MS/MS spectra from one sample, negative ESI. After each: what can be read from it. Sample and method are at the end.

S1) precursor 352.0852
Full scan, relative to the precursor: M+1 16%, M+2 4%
(135.0461, 4),
(146.0311, 5),
(146.0365, 7),
(147.0405, 4),
(159.0452, 21) = C10H7O2- (C6H11NO4S lost),
(160.0475, 17),
(187.0410, 5) = C11H7O3- (C5H11NO3S lost),
(188.0438, 7),
(270.1127, 30) = C16H16NO3- (H2O3S lost),
(271.1159, 35),
(272.1290, 100) = C16H18NO3- (SO3 lost),
(273.1289, 11),
(273.1380, 5),
(274.1393, 4)
What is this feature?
Ion C16H18NO6S-, likely [M-H]- of C16H19NO6S; structure open. A better scan would help confirm this. Confidence 0.89. It comes off at 403 s. Energy setting: 15.

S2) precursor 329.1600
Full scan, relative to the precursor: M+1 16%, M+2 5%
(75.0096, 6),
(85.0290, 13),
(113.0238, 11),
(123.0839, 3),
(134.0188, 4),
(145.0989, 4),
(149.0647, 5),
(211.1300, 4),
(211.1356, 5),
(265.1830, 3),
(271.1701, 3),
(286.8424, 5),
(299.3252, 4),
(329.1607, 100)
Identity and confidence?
Ion formula probably C16H25O7-. It comes off at 403 s. Energy setting: 15.

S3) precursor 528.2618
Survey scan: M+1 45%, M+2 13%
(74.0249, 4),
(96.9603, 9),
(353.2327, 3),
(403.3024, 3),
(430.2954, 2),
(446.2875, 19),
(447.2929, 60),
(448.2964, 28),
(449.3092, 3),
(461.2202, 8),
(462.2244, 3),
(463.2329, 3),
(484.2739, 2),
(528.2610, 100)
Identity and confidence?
Ion formula C26H42NO8S-; adduct and structure open. A better scan would help confirm this. It comes off at 404 s. Energy setting: 15.

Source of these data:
Instrument: Waters SYNAPT G2-S
